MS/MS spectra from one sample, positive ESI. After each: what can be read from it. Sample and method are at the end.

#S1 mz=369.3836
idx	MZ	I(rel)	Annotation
1	324.325	100	C21H42NO+ (loss of C2H7N)
2	325.328	19
3	369.380	14	precursor
4	310.307	5	C20H40NO+ (loss of C3H9N)
What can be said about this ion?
[M+H]+ of C23H48N2O; probably Stearamidopropyl dimethylamine, CCCCCCCCCCCCCCCCCC(=O)NCCCN(C)C or a near isomer. Likely class: Fatty Acyls. Observed at 8.7 min.
Candidates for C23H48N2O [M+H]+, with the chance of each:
- Stearamidopropyl dimethylamine, CCCCCCCCCCCCCCCCCC(=O)NCCCN(C)C (80%)
- none of these (20%)

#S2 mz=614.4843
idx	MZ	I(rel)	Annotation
1	133.086	100	C6H13O3+
2	177.113	68	C8H17O4+
3	415.250	27	C18H39O10+
4	221.139	25	C10H21O5+
5	183.211	24	C13H27+
6	598.455	20	C30H64NO10+ (loss of CH4)
7	614.481	18	precursor
8	597.457	17	C31H65O10+ (loss of NH3)
9	271.262	14	C17H35O2+
10	416.248	13	C17H38NO10+
11	315.289	12	C19H39O3+
12	127.149	10	C9H19+
13	371.229	10	C16H35O9+
14	161.119	10	C8H17O3+
15	309.188	10	C14H29O7+
16	227.238	9	C15H31O+
17	535.307	9
18	239.150	8	C10H23O6+
19	134.089	8
20	178.116	7
21	491.285	7
22	141.166	6
Best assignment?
Ion formula probably C31H68NO10+. This scan alone may not settle the call. Observed at 9.1 min.
Candidates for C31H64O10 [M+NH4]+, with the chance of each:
- CCCCCCCCCCCCCOCCOCCOCCOCCOCCOCCOCCOCCOCCO (18%)
- CC(C)CCCCCCCCCCOCCOCCOCCOCCOCCOCCOCCOCCOCCO (3%)
- none of these (79%)

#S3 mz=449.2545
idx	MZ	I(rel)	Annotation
1	369.298	100	C20H42NaO4+ (loss of SO3)
2	370.300	21
3	371.304	4
4	133.090	3
Annotation?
[M+Na]+ of C20H42O7S; probably 2-[2-(2-tetradecoxyethoxy)ethoxy]ethyl hydrogen sulfate, CCCCCCCCCCCCCCOCCOCCOCCOS(=O)(=O)O or a near isomer. Likely class: Organic sulfuric acids and derivatives. Observed at 9.0 min.
Candidates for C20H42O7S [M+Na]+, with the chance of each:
- 2-[2-(2-tetradecoxyethoxy)ethoxy]ethyl hydrogen sulfate, CCCCCCCCCCCCCCOCCOCCOCCOS(=O)(=O)O (79%)
- none of these (21%)

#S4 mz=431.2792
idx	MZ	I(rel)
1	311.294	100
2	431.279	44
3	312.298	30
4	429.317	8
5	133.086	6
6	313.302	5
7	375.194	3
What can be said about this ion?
Composition C26H39O5+; not identified further. This scan alone may not settle the call. Observed at 9.0 min.

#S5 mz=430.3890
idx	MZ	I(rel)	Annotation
1	311.294	100	C20H39O2+
2	312.298	21
3	430.385	10	precursor
4	428.375	4
Annotation?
Tentatively bis(2-hydroxyethyl)-methyl-(2-octadecanoyloxyethyl)azanium, CCCCCCCCCCCCCCCCCC(=O)OCC[N+](C)(CCO)CCO or a related isomer (C25H52NO4, [M]+). Observed at 9.0 min.
Candidates, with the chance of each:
- bis(2-hydroxyethyl)-methyl-(2-octadecanoyloxyethyl)azanium, CCCCCCCCCCCCCCCCCC(=O)OCC[N+](C)(CCO)CCO as [M]+ (62%)
- 2-(2-prop-2-enoxyethoxy)ethyl octadecanoate, C=CCOCCOCCOC(=O)CCCCCCCCCCCCCCCCC as [M+NH4]+ (4%)
- 2-[2-[2-(methylamino)ethoxy]ethoxy]ethyl octadecanoate, CCCCCCCCCCCCCCCCCC(=O)OCCOCCOCCNC as [M+H]+ (3%)
- none of these (31%)

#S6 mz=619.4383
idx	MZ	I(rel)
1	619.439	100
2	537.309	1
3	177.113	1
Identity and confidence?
Composition C31H64NaO10+; not identified further. This ion alone may not settle the call. Observed at 9.2 min.

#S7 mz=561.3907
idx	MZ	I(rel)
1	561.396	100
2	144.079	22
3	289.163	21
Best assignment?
Tentatively Octaethylene glycol monododecyl ether, CCCCCCCCCCCCOCCOCCOCCOCCOCCOCCOCCOCCO or a related isomer (C28H58O9, [M+Na]+). This scan alone may not settle the call. Observed at 8.8 min.
Candidates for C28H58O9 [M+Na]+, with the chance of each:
- Octaethylene glycol monododecyl ether, CCCCCCCCCCCCOCCOCCOCCOCCOCCOCCOCCOCCO (57%)
- none of these (43%)

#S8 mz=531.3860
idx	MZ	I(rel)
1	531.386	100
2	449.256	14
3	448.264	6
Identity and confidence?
Ion formula probably C27H56NaO8+. This ion alone may not settle the call. Observed at 9.1 min.

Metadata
Organism listed for the study: Homo sapiens
Instrument: maXis
Preparation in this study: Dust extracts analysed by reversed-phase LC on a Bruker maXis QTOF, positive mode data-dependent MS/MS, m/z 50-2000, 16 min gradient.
Material: child mattress dust
Health: no asthma
Data set: Mattress Dust
Tags: asthma
Accession: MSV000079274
